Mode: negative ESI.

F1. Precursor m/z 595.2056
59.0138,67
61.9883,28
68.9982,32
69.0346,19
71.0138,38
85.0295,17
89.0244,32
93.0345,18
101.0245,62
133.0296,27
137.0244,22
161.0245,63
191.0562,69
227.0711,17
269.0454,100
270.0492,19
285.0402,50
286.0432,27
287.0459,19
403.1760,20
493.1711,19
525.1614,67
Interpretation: Fragments with one fitting formula: 137.0244 C7H5O3-, 101.0245 C4H5O3-, 93.0345 C6H5O-, 89.0244 C3H5O3-, 85.0295 C4H5O2-, 71.0138 C3H3O2-, 69.0346 C4H5O-, 59.0138 C2H3O2-. Possible markers: 137.0244 (hydroxybenzoate), 93.0345 (phenolate), 89.0244 (lactate). No confident formula. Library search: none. Energy setting: 27.5.

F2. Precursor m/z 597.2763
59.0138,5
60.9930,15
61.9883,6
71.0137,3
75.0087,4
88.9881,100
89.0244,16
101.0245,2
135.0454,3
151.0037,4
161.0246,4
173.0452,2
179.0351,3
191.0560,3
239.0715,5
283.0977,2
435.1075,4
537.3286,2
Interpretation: Tentative formulas, best first: C39H37N2O4-, score 0.60. The first would be C39H38N2O4 as [M-H]-. Assuming C39H37N2O4-: main product ions: 239.0715 C15H11O3-, 161.0246 C9H5O3-, 89.0244 C3H5O3-, 88.9881 C2HO4-, 60.9930 CHO3-, 59.0138 C2H3O2-. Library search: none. Energy setting: 27.5.

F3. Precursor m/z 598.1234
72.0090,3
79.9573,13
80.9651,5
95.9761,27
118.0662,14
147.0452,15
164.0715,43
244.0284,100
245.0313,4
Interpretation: Fragments with one fitting formula: 118.0662 C8H8N-. Tentative formulas, best first: C25H28NO14S-, score 0.19. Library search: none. Energy setting: 27.5.

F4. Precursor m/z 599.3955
59.0138,3
61.9883,100
81.0347,3
82.9541,3
83.0141,4
97.0660,3
123.0453,4
125.0970,10 = C8H13O-
137.0980,3
163.1130,6 = C11H15O-
165.1281,5 = C11H17O-
185.1184,5 = C10H17O3-
191.1441,9 = C13H19O-
207.1019,3
209.1182,34 = C12H17O3-
225.1129,2
245.1909,10 = C17H25O-
289.1811,54 = C18H25O3-
290.1843,3
291.1964,18 = C18H27O3-
307.1913,50 = C18H27O4-
308.1945,3
Interpretation: Best ion formula, uncertain: C36H55O7-. Estimated probability 0.77. Energy setting: 27.5.

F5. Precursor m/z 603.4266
59.0137,42 = C2H3O2-
61.9881,29
71.0138,23 = C3H3O2-
87.0088,18 = C3H3O3-
88.9879,62 = C2HO4-
89.0245,86 = C3H5O3-
92.9278,12
96.9600,72
101.0246,16 = C4H5O3-
113.0243,14 = C5H5O3-
119.0350,15 = C4H7O4-
195.1386,13 = C12H19O2-
209.1181,31 = C12H17O3-
277.2177,34 = C18H29O2-
278.2205,36
279.2229,30
291.1976,18 = C18H27O3-
293.2122,100 = C18H29O3-
309.2070,60 = C18H29O4-
455.3170,19 = C29H43O4-
518.7209,13
547.4489,12
Interpretation: Best ion formula, uncertain: C36H59O7-. Estimated probability 0.81. Energy setting: 27.5.

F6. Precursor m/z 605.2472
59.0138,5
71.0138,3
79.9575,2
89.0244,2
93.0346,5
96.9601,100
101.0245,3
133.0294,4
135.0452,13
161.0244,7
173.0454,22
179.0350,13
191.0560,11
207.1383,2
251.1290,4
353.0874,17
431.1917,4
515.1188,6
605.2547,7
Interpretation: Fragments with one fitting formula: 93.0346 C6H5O-, 59.0138 C2H3O2-. No confident formula. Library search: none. Energy setting: 27.5.

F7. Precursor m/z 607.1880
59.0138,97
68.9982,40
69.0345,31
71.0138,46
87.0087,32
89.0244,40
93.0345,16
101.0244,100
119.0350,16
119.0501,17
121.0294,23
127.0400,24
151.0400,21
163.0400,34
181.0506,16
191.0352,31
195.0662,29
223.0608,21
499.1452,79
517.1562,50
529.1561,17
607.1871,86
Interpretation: Tentative formulas, best first: C25H35O17-, score 0.75; C38H27N2O6-, score 0.23. The first would be C25H36O17 as [M-H]-. Assuming C25H35O17-: main product ions: 529.1561 C23H29O14-, 517.1562 C22H29O14-, 499.1452 C22H27O13-, 223.0608 C11H11O5-, 195.0662 C10H11O4-, 191.0352 C10H7O4-, 181.0506 C9H9O4-, 163.0400 C9H7O3-, 151.0400 C8H7O3-, 127.0400 C6H7O3-, 121.0294 C7H5O2-, 119.0501 C8H7O-, 119.0350 C4H7O4-, 101.0244 C4H5O3-, 93.0345 C6H5O-, 89.0244 C3H5O3-, 87.0087 C3H3O3-, 71.0138 C3H3O2-, 69.0345 C4H5O-, 68.9982 C3HO2-, 59.0138 C2H3O2-. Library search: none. Energy setting: 27.5.

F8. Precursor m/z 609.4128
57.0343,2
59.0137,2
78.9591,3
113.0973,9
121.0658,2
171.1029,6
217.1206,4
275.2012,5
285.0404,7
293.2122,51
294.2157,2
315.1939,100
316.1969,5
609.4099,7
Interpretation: Fragments with one fitting formula: 171.1029 C9H15O3-, 113.0973 C7H13O-. No confident formula. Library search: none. Energy setting: 27.5.

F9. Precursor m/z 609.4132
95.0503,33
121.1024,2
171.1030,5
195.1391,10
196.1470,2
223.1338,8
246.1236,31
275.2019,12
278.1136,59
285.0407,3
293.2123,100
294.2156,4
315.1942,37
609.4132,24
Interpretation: Fragments with one fitting formula: 171.1030 C9H15O3-, 95.0503 C6H7O-. No confident formula. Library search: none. Energy setting: 27.5.

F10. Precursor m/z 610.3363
59.0138,23 = C2H3O2-
61.9883,17
78.9590,11 = O3P-
129.0922,4
133.0295,3
135.0451,3
139.1127,3
152.9961,4
161.0237,4
171.1025,7 = C9H15O3-
179.0349,4
191.0564,5 = C7H11O6-
193.1231,4 = C12H17O2-
197.1179,5 = C11H17O3-
211.1339,12 = C12H19O3-
242.0800,4 = C7H17NO6P-
285.0406,7 = C15H9O6-
286.0444,4
293.2123,16 = C18H29O3-
311.2227,65 = C18H31O4-
536.2996,100 = C25H47NO9P- (loss of C3H6O2)
537.3039,7
Interpretation: Best ion formula, uncertain: C28H53NO11P-. Estimated probability 0.81. Energy setting: 27.5.

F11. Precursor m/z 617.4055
111.0814,9 = C7H11O-
125.0970,6 = C8H13O-
141.0554,5 = C7H9O3-
153.0924,8 = C9H13O2-
163.1128,5 = C11H15O-
169.1231,4 = C10H17O2-
170.8930,6
171.1025,12 = C9H15O3-
185.1184,8 = C10H17O3-
191.1442,8 = C13H19O-
197.1182,31 = C11H17O3-
209.1180,7 = C12H17O3-
211.1342,6 = C12H19O3-
245.1913,18 = C17H25O-
289.1809,75 = C18H25O3-
291.1954,7
307.1915,100 = C18H27O4-
308.1949,5
309.2074,39 = C18H29O4-
318.9665,4
325.2018,31 = C18H29O5-
599.3961,5 = C36H55O7- (loss of H2O)
Interpretation: Best ion formula, uncertain: C36H57O8-. Estimated probability 0.77. Energy setting: 27.5.

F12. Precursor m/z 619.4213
55.9954,7
61.9883,62
78.9591,18
96.9603,12
119.9471,39
125.0971,14 = C8H13O-
145.0296,8 = C9H5O2-
171.1022,11 = C9H15O3-
183.9153,8
185.1185,22 = C10H17O3-
214.0434,7
280.2371,9
281.0457,9
291.1964,100 = C18H27O3-
323.0637,9
323.1512,9 = C17H23O6-
373.7370,8
380.2124,10
Interpretation: Best ion formula, uncertain: C36H59O8-. Estimated probability 0.79. Energy setting: 27.5.

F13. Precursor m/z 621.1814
59.0138,11 = C2H3O2-
67.0189,4 = C4H3O-
68.9981,6 = C3HO2-
69.0346,28 = C4H5O-
71.0138,7 = C3H3O2-
89.0243,5 = C3H5O3-
99.0454,5 = C5H7O2-
101.0245,16 = C4H5O3-
107.0502,4
123.0453,16 = C7H7O2-
133.0295,9 = C8H5O2-
135.0453,6 = C8H7O2-
151.0036,4
151.0401,30 = C8H7O3-
161.0245,21 = C9H5O3-
179.0348,4
183.0663,27 = C9H11O4-
227.0557,7 = C10H11O6-
399.0396,10
459.1508,100 = C20H27O12-
460.1553,6
621.1827,19 = C29H33O15- precursor
Interpretation: Best ion formula, uncertain: C29H33O15-. Estimated probability 0.79. Energy setting: 27.5.

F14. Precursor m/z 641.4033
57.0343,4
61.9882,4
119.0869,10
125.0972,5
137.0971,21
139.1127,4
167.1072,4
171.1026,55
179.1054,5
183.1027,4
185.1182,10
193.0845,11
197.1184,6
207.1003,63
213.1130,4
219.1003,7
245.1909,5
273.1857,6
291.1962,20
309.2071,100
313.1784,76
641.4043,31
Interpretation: Fragments with one fitting formula: 171.1026 C9H15O3-, 137.0971 C9H13O-, 119.0869 C9H11-. No confident formula. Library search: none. Energy setting: 27.5.

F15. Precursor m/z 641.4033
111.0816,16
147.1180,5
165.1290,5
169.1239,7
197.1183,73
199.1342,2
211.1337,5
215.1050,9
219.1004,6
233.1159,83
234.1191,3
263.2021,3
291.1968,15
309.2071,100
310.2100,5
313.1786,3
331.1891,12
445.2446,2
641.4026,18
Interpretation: Fragments with one fitting formula: 169.1239 C10H17O2-, 147.1180 C11H15-, 111.0816 C7H11O-. No confident formula. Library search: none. Energy setting: 27.5.

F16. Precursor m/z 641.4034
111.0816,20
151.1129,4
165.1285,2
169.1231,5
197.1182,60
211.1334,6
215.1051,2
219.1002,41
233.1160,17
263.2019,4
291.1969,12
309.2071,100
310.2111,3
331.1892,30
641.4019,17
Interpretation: Fragments with one fitting formula: 111.0816 C7H11O-. No confident formula. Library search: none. Energy setting: 27.5.

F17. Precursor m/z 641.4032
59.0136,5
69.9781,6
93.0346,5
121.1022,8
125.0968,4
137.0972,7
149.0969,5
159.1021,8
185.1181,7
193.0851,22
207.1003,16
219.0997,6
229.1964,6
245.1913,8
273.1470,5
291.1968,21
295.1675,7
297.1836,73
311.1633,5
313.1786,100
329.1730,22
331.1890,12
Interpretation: Fragments with one fitting formula: 137.0972 C9H13O-, 121.1022 C9H13-. No confident formula. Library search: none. Energy setting: 27.5.

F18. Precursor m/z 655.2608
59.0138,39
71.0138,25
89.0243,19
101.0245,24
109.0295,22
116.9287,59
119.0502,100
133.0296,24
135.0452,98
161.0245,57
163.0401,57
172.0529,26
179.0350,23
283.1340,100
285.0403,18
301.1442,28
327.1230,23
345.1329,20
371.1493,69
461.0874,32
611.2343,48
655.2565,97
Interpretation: Fragments with one fitting formula: 119.0502 C8H7O-, 109.0295 C6H5O2-, 101.0245 C4H5O3-, 89.0243 C3H5O3-, 71.0138 C3H3O2-, 59.0138 C2H3O2-. Possible markers: 89.0243 (lactate). No confident formula. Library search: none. Energy setting: 27.5.

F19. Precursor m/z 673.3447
59.0138,3
71.0138,2
83.0503,5 = C5H7O-
101.0243,2
150.0685,2
151.0037,2
163.1129,3
165.1284,2
209.1182,100 = C12H17O3-
210.1216,4
227.1287,14 = C12H19O4-
253.0927,6 = C9H17O8-
359.1507,2
511.1598,5
Interpretation: Likely the lipid MGDG 24:4;O4 (C33H54O14, [M-H]-). Estimated probability 0.75. Energy setting: 27.5.

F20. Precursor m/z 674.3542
57.0346,2
59.0138,91 = C2H3O2-
61.9883,3
71.0138,50 = C3H3O2-
73.0294,7 = C3H5O2-
83.0137,2
85.0295,12 = C4H5O2-
87.0088,4 = C3H3O3-
89.0244,60 = C3H5O3-
95.0139,5 = C5H3O2-
101.0244,45 = C4H5O3-
113.0245,23 = C5H5O3-
119.0350,36 = C4H7O4-
131.0351,6 = C5H7O4-
143.0352,7 = C6H7O4-
149.0453,2
161.0455,21 = C6H9O5-
179.0564,30 = C6H11O6-
191.0568,3
615.3528,4
631.3480,100
632.3508,11
Interpretation: Best ion formula, uncertain: C36H52NO11-. Estimated probability 0.64. Energy setting: 27.5.

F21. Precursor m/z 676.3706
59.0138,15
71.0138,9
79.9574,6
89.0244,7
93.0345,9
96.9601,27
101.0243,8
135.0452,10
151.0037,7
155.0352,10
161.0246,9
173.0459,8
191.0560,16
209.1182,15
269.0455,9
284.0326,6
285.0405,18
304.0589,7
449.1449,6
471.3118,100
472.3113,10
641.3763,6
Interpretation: Fragments with one fitting formula: 173.0459 C7H9O5-, 155.0352 C7H7O4-, 101.0243 C4H5O3-, 93.0345 C6H5O-, 89.0244 C3H5O3-, 71.0138 C3H3O2-, 59.0138 C2H3O2-. No confident formula. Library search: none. Energy setting: 27.5.

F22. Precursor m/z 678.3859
59.0137,5 = C2H3O2-
61.9883,45
71.0138,3
85.0294,3
89.0243,2
96.9601,6
101.0242,3
135.0450,4
151.0035,4
161.0243,4 = C9H5O3-
173.0454,3
179.0347,2
191.0562,9 = C7H11O6-
204.0513,2
285.0404,4 = C15H9O6-
473.3271,100 = C29H45O5-
474.3297,8
498.1846,4
635.3784,4
678.3906,8 = C36H56NO11- precursor
Interpretation: Best ion formula, uncertain: C36H56NO11-. Estimated probability 0.51. Energy setting: 27.5.
